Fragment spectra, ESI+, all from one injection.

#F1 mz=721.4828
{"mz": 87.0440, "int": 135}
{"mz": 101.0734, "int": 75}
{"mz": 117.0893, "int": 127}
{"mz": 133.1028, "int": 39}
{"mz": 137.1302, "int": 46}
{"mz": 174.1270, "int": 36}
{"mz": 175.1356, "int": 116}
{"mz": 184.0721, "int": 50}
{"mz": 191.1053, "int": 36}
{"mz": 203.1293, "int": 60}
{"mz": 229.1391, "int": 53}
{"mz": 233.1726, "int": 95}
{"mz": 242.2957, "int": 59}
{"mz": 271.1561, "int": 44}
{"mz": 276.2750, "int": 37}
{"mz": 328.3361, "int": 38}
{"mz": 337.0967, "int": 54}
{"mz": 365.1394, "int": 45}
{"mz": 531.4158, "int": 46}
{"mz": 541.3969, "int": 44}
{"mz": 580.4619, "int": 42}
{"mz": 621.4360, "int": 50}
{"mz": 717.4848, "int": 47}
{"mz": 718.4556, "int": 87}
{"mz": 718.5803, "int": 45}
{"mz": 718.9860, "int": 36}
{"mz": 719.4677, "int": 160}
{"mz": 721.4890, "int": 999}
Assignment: Precursor loses C2H8NO4P to 580.4619. Fragments with one fitting formula: 174.1270 C12H16N+, 87.0440 C4H7O2+. Retention time: 8.5 min.

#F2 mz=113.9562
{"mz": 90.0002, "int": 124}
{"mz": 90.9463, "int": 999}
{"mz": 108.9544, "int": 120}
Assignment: Reads as inorganic or metal-containing ion. A better scan would help confirm this. Confidence 0.63. Retention time: 12.8 min.

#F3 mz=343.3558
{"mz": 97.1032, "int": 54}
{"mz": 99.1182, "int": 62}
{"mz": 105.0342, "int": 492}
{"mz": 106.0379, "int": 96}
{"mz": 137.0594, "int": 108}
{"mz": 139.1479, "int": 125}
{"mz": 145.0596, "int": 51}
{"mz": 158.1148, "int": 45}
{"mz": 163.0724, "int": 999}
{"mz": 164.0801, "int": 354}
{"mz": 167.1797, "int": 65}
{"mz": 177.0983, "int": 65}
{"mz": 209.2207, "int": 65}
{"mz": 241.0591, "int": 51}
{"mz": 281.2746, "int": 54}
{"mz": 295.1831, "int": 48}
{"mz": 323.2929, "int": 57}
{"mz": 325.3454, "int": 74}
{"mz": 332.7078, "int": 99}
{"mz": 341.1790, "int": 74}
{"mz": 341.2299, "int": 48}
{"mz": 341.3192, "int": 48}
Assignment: Fragments with one fitting formula: 139.1479 C10H19+. Retention time: 7.9 min.

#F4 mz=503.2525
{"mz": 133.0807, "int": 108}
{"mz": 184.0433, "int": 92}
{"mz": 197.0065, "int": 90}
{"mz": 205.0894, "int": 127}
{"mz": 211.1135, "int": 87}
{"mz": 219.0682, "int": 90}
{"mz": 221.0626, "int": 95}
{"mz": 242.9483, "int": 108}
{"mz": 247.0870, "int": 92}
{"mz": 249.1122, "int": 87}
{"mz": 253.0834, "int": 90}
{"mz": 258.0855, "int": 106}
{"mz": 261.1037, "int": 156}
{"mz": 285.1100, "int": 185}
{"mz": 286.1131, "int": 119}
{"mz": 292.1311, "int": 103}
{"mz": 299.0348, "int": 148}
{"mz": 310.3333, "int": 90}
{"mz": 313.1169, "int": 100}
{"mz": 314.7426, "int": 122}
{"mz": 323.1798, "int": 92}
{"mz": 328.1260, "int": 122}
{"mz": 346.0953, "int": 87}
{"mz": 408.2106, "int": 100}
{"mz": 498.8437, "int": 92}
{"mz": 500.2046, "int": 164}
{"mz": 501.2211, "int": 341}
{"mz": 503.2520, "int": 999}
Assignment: Tentative composition C25H35N4O7+. A better scan would help confirm this. Retention time: 2.7 min.

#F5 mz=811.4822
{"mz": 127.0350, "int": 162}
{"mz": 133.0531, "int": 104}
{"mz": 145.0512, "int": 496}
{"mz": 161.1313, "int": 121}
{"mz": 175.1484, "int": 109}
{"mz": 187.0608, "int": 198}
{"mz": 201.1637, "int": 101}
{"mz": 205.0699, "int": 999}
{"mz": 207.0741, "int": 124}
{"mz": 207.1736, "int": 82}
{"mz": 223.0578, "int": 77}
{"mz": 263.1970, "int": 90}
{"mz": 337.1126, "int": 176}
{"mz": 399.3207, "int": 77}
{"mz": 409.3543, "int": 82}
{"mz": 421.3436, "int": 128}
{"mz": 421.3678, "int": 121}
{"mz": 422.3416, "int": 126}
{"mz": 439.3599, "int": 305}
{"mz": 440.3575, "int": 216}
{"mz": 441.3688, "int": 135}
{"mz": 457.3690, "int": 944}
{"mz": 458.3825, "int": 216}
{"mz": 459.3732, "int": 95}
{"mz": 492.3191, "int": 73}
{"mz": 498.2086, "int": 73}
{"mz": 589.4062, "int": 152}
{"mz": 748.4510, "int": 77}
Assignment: The ion is C43H71O14+. Retention time: 4.6 min.

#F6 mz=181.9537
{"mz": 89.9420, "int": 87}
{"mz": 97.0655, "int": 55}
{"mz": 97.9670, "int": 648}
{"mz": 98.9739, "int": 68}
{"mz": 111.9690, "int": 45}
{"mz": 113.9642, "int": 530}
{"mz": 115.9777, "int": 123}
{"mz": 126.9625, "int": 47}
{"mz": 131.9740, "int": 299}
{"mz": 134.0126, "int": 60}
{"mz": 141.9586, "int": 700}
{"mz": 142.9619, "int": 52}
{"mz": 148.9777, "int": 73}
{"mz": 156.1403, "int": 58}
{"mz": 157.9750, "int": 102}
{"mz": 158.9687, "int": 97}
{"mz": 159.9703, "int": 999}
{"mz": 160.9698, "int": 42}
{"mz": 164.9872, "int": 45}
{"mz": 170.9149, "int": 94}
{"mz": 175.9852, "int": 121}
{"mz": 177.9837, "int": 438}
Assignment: Reads as inorganic or metal-containing ion. Confidence 0.80. Retention time: 11.7 min.

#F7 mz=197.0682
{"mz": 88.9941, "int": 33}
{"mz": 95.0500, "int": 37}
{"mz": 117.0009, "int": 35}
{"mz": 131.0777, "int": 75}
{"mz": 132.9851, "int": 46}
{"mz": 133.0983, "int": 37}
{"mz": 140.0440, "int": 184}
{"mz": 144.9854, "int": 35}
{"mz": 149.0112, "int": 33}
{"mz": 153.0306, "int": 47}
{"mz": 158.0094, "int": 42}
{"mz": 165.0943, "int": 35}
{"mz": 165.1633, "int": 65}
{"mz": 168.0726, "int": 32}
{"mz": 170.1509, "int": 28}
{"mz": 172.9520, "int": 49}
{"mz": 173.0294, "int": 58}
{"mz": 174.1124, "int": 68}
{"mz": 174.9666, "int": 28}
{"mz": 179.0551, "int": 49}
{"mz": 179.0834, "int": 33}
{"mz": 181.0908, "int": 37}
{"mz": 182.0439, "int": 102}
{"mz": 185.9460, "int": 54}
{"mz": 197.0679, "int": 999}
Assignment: Unassigned. Retention time: 0.8 min.

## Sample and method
Organism: Homo sapiens
Mass spectrometer: maXis
Material: feces
Project: Danone fermentation study
